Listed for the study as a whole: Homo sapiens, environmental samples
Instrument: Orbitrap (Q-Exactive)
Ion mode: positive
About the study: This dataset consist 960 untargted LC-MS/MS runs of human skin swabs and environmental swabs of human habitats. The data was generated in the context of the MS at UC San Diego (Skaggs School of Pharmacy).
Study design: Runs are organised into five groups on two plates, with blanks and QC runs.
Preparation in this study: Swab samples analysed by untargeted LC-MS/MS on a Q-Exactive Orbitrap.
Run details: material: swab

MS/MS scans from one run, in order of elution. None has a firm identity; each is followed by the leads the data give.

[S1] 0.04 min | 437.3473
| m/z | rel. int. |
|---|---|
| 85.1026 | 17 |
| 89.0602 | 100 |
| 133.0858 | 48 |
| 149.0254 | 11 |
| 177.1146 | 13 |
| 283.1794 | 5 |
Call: Ion C23H49O7+, likely [M+H]+ of C23H48O7; structure open. This scan alone may not settle the call. Estimated probability 0.91.
Chance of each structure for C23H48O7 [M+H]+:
  0.39 CCCCCCCCCCCOCCOCCOCCOCCOCCOCCO
  0.61 not listed
Assigned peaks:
  89.0602 = C4H9O2+

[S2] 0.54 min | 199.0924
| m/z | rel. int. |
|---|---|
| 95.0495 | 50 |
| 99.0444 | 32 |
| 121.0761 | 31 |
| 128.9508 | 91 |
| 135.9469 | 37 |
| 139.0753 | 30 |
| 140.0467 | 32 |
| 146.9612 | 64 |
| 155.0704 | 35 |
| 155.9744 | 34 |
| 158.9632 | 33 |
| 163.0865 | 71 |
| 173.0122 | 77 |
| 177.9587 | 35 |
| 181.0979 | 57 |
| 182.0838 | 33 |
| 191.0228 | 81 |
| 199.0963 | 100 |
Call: Formula: undetermined. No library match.

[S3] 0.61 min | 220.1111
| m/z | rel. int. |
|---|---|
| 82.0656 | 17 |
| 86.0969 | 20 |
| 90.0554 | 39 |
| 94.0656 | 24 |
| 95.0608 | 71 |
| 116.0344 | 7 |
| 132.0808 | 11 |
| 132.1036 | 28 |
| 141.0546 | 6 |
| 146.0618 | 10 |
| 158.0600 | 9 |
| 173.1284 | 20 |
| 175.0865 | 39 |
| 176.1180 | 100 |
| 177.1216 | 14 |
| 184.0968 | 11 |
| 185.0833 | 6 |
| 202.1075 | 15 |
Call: Small ions: 141.0546 C7H9O3+, 132.0808 C9H10N+, 94.0656 C6H8N+, 90.0554 C3H8NO2+, 86.0969 C5H12N+, 82.0656 C5H8N+. Often a marker: 86.0969 (leucine or isoleucine immonium); isomers are possible. Formula: undetermined. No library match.

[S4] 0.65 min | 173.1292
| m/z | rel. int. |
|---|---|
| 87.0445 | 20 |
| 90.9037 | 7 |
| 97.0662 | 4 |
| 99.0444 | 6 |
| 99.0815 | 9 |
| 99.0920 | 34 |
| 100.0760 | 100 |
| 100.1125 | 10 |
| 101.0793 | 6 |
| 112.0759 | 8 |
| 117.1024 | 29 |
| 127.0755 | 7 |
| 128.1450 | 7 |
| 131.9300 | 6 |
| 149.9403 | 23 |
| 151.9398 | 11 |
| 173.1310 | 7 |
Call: Ion C8H17N2O2+, likely [M+H]+ of C8H16N2O2; structure open. Estimated probability 0.79.
Assigned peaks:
  87.0445 = C4H7O2+
  99.0444 = C5H7O2+
  99.0815 = C6H11O+
  99.0920 = C5H11N2+
  100.0760 = C5H10NO+
  100.1125 = C6H14N+
  112.0759 = C6H10NO+
  117.1024 = C5H13N2O+
  127.0755 = C7H11O2+

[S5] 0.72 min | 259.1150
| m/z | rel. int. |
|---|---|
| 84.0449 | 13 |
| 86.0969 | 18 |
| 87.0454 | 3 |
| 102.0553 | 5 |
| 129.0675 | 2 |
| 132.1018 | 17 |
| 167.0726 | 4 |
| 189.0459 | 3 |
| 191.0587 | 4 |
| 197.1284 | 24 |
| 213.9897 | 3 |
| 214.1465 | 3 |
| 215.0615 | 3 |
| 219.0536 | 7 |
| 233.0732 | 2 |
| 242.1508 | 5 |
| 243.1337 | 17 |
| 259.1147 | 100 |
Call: Small ions: 102.0553 C4H8NO2+. Formula: undetermined. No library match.

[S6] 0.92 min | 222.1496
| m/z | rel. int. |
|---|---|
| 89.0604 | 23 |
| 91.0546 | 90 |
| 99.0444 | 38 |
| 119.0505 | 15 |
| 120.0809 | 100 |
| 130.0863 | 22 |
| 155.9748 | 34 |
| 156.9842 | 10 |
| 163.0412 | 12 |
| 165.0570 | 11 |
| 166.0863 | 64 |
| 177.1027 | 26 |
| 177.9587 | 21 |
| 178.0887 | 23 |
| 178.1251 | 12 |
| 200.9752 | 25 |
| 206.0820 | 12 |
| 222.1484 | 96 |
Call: Best ion formula, uncertain: C13H20NO2+. Estimated probability 0.85.
Assigned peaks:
  91.0546 = C7H7+
  99.0444 = C5H7O2+
  120.0809 = C8H10N+
  130.0863 = C6H12NO2+
  166.0863 = C9H12NO2+
  222.1484 = C13H20NO2+ (precursor)

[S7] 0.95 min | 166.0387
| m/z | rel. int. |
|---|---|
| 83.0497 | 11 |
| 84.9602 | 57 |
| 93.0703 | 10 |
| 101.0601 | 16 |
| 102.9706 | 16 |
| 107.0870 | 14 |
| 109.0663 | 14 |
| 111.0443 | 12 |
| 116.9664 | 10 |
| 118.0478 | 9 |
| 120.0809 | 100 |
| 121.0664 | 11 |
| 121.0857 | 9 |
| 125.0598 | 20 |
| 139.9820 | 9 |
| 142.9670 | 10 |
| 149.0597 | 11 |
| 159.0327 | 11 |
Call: Small ions: 101.0601 C5H9O2+. Formula: undetermined. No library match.

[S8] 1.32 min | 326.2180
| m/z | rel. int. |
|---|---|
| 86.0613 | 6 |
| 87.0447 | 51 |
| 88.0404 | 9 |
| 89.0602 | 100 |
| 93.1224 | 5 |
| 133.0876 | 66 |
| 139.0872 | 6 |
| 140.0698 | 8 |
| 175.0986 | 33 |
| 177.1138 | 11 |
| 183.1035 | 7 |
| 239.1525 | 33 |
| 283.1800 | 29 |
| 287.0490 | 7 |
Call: Best ion formula, uncertain: C14H32NO7+. Another ion of the same compound would help confirm this. Estimated probability 0.80.
Assigned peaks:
  87.0447 = C4H7O2+
  89.0602 = C4H9O2+
  140.0698 = C7H10NO2+
  175.0986 = C11H13NO+•
  239.1525 = C13H21NO3+•
